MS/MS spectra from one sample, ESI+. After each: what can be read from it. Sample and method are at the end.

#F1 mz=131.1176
strong (>30%): 131.1179 [C6H15N2O+ precursor]
medium (5-30%): 86.8976 88.0757 [C4H10NO+ (loss of C2H5N)]
Best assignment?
C6H15N2O+; most likely C6H14N2O as [M+H]+. No structure assigned. This scan alone may not settle the call. Eluted at 382 s. Energy setting: 50.
Candidates for C6H14N2O [M+H]+, with the chance of each: 1-Piperazineethanol, OCCN1CCNCC1: 23%; none of these: 77%

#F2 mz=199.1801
strong (>30%): 74.0962 [C4H12N+]
medium (5-30%): 68.0260 100.0757 [C5H10NO+ (loss of C6H13N)] 106.0746
Annotation?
C11H23N2O+; most likely C11H22N2O as [M+H]+. No structure assigned. Eluted at 384 s. Energy setting: 50.
Candidates for C11H22N2O [M+H]+, with the chance of each: 3-cyclohexyl-1,1-diethylurea, CCN(CC)C(=O)NC1CCCCC1: 37%; none of these: 63%

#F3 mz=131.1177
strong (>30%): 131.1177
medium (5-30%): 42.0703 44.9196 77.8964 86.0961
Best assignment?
C6H15N2O+; most likely C6H14N2O as [M+H]+. No structure assigned. Eluted at 387 s. Energy setting: 50.

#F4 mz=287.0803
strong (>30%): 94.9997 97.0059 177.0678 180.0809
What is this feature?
Ion formula probably C9H21O6P2+. This scan alone may not settle the call. Eluted at 387 s. Energy setting: 50.

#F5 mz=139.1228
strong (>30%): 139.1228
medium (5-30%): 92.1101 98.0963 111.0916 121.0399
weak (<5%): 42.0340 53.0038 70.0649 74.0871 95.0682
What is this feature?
Ion formula C8H15N2+; adduct and structure open. Eluted at 383 s. Energy setting: 50.

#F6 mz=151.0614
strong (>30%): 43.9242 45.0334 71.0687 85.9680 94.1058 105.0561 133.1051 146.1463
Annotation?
Ion formula C5H12NO2S+; adduct and structure open. What was isolated is the M+1 isotope of that ion. The spectrum may be mixed. Eluted at 382 s. Energy setting: 50.

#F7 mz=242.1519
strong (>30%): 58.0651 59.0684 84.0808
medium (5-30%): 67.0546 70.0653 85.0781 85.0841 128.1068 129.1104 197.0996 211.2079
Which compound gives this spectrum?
Small ions: 128.1068 C7H14NO+, 84.0808 C5H10N+, 70.0653 C4H8N+, 58.0651 C3H8N+. Commonly read as 84.0808 (lysine or pipecolate immonium), though other structures fit. The spectrum may be mixed. Eluted at 386 s. Energy setting: 50.

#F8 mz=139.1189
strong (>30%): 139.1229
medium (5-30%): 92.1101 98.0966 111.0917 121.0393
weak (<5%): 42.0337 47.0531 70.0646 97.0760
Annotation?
Unknown. The spectrum may be mixed. Eluted at 386 s. Energy setting: 50.

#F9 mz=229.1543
strong (>30%): 70.0650 [C4H8N+] 142.0861 [C7H12NO2+ (loss of C4H9NO)] 229.1544 [C11H21N2O3+ precursor]
medium (5-30%): 58.0651 [C3H8N+] 60.0807 [C3H10N+]
weak (<5%): 55.0179 59.0730 68.0495 69.8900 96.0807 [C6H10N+] 98.0598 114.0547 [C5H8NO2+] 114.0908 [C6H12NO+] 116.0706 124.0756 [C7H10NO+] 170.0808
Annotation?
[M]+ of C11H21N2O3; best candidate, uncertain: Tmap, CC(C(=O)N1CCCC1C(=O)[O-])[N+](C)(C)C. Eluted at 381 s. Energy setting: 50.
Candidates for C11H20N2O3 [M]+, with the chance of each: Tmap, CC(C(=O)N1CCCC1C(=O)[O-])[N+](C)(C)C: 70%; none of these: 30%

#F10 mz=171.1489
strong (>30%): 46.0651 [C2H8N+] 72.0443 [C3H6NO+ (loss of C6H13N)] 89.0710 [C3H9N2O+ (loss of C6H10)] 146.0878 171.1499 [C9H19N2O+ precursor]
medium (5-30%): 65.8877
What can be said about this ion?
C9H19N2O+; most likely C9H18N2O as [M+H]+. No structure assigned. Eluted at 382 s. Energy setting: 50.
Candidates for C9H18N2O [M+H]+, with the chance of each: 3-Cyclohexyl-1,1-dimethylurea, CN(C)C(=O)NC1CCCCC1: 15%; none of these: 85%

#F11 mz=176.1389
strong (>30%): 45.0334 [C2H5O+] 58.0650 [C3H8N+] 60.0807 [C3H10N+] 100.1119 [C6H14N+ (loss of CH4N2O2)] 144.1016
medium (5-30%): 43.0179 [C2H3O+] 55.0177 [C3H3O+] 59.0729 85.0283 [C4H5O2+ (loss of C3H13N3)] 117.0546 118.0862 [C5H12NO2+ (loss of C2H6N2)]
What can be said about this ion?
Ion formula probably C7H18N3O2+. The call may need more than this one scan. The spectrum may be mixed. Eluted at 385 s. Energy setting: 50.

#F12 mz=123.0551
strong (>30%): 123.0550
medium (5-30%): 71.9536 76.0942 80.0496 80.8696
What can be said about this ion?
C6H7N2O+; most likely C6H6N2O as [M+H]+. No structure assigned. Eluted at 386 s. Energy setting: 50.

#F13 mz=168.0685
strong (>30%): 123.0106 [C3H7O3S+ (loss of C2H7N)] 150.0560 168.0689 [C5H14NO3S+ precursor]
medium (5-30%): 58.0648 [C3H8N+]
What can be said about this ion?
C5H14NO3S+; most likely C5H13NO3S as [M+H]+. No structure assigned. Eluted at 384 s. Energy setting: 50.
Candidates for C5H13NO3S [M+H]+, with the chance of each: 3-(dimethylamino)propane-1-sulfonic acid, CN(C)CCCS(=O)(=O)O: 16%; 2-(1-aminopropan-2-ylsulfonyl)ethanol, CC(CN)S(=O)(=O)CCO: 7%; 1-(1-aminopropylsulfonyl)ethanol, CCC(N)S(=O)(=O)C(C)O: 3%; none of these: 74%

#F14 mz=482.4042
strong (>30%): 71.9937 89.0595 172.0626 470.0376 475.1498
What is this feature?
Ion formula probably C25H56NO7+. This scan alone may not settle the call. Some main peaks are unassigned, so the spectrum may be mixed. Eluted at 382 s. Energy setting: 50.

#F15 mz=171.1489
strong (>30%): 46.0651 [C2H8N+] 72.0443 [C3H6NO+ (loss of C6H13N)] 89.0708 [C3H9N2O+ (loss of C6H10)] 171.1500 [C9H19N2O+ precursor]
medium (5-30%): 84.0456 123.9204
Which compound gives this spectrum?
C9H19N2O+; most likely C9H18N2O as [M+H]+. No structure assigned. Eluted at 387 s. Energy setting: 50.

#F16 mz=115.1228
strong (>30%): 72.0807 [C4H10N+ (loss of C2H5N)]
medium (5-30%): 44.0494 [C2H6N+ (loss of C4H9N)] 55.0542 [C4H7+ (loss of C2H8N2)] 70.0651 [C4H8N+ (loss of C2H7N)] 87.0917 [C4H11N2+ (loss of C2H4)] 115.1232 [C6H15N2+ precursor]
Best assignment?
C6H15N2+; most likely C6H14N2 as [M+H]+. No structure assigned. Eluted at 387 s. Energy setting: 50.
Candidates for C6H14N2 [M+H]+, with the chance of each: 2,4,5-trimethylimidazolidine, CC1NC(C)C(C)N1: 5%; 2-methyl-1,3-diazepane, CC1NCCCCN1: 4%; N'-ethenylbutane-1,4-diamine, C=CNCCCCN: 4%; 2-(aziridin-1-yl)-2-methylpropan-1-amine, CC(C)(CN)N1CC1: 3%; none of these: 84%

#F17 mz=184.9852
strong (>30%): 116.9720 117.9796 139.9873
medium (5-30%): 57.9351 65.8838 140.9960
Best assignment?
Reads as inorganic or metal-containing ion. Eluted at 385 s. Energy setting: 50.

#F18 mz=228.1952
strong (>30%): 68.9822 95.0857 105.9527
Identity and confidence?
Ion formula C13H26NO2+; adduct and structure open. The spectrum may be mixed. Eluted at 385 s. Energy setting: 50.

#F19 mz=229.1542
strong (>30%): 70.0651 [C4H8N+] 142.0861 [C7H12NO2+ (loss of C4H9NO)] 229.1545 [C11H21N2O3+ precursor]
medium (5-30%): 58.0651 [C3H8N+] 60.0807 [C3H10N+]
weak (<5%): 55.0178 58.9877 59.0727 68.0493 74.0114 96.0806 [C6H10N+] 98.0597 114.0549 [C5H8NO2+] 114.0916 [C6H12NO+] 116.0703 124.0759 [C7H10NO+] 126.0910 170.0805 [C8H12NO3+ (loss of C3H9N)]
What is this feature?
[M]+ of C11H21N2O3; best candidate, uncertain: Tmap, CC(C(=O)N1CCCC1C(=O)[O-])[N+](C)(C)C. Class: Carboxylic acids and derivatives. Eluted at 386 s. Energy setting: 50.
Candidates for C11H20N2O3 [M]+, with the chance of each: Tmap, CC(C(=O)N1CCCC1C(=O)[O-])[N+](C)(C)C: 70%; none of these: 30%

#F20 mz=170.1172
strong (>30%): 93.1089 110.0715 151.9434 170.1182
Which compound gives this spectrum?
Ion formula probably C9H16NO2+. Eluted at 384 s. Energy setting: 50.

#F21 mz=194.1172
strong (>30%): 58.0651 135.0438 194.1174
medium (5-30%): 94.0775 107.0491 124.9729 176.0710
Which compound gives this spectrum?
Losses from the precursor: C3H9N to 135.0438. Small ions: 107.0491 C7H7O+, 58.0651 C3H8N+. Eluted at 387 s. Energy setting: 50.

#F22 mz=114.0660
strong (>30%): 44.0494 [C2H6N+ (loss of C2H2N2O)] 114.0660 [C4H8N3O+ precursor]
weak (<5%): 55.0543
Annotation?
C4H8N3O+; most likely C4H7N3O as [M+H]+. No structure assigned. This scan alone may not settle the call. Eluted at 383 s. Energy setting: 50.
Candidates for C4H7N3O [M+H]+, with the chance of each: Creatinine, CN1CC(=O)NC1=N: 33%; none of these: 67%

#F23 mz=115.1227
strong (>30%): 72.0807 [C4H10N+ (loss of C2H5N)]
medium (5-30%): 45.0527 55.0540 [C4H7+ (loss of C2H8N2)] 70.0652 [C4H8N+ (loss of C2H7N)] 113.0590
Which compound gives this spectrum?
C6H15N2+; most likely C6H14N2 as [M+H]+. No structure assigned. Eluted at 382 s. Energy setting: 50.
Candidates for C6H14N2 [M+H]+, with the chance of each: 2,4,5-trimethylimidazolidine, CC1NC(C)C(C)N1: 5%; 2-methyl-1,3-diazepane, CC1NCCCCN1: 4%; N'-ethenylbutane-1,4-diamine, C=CNCCCCN: 4%; 2-(aziridin-1-yl)-2-methylpropan-1-amine, CC(C)(CN)N1CC1: 3%; none of these: 84%

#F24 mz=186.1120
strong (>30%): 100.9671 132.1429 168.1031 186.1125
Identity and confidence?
Ion formula probably C9H16NO3+. The spectrum may be mixed. Eluted at 385 s. Energy setting: 50.

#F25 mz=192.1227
strong (>30%): 45.0335 [C2H5O+] 60.0808 [C3H10N+] 192.1227 [C8H18NO4+ precursor]
medium (5-30%): 56.9713 58.0649 [C3H8N+] 61.9885
Best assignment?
C8H18NO4+; most likely C8H17NO4 as [M+H]+. No structure assigned. Eluted at 387 s. Energy setting: 50.

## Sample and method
MS platform: Thermo Orbitrap Exploris 240
Run type: pooled QC
This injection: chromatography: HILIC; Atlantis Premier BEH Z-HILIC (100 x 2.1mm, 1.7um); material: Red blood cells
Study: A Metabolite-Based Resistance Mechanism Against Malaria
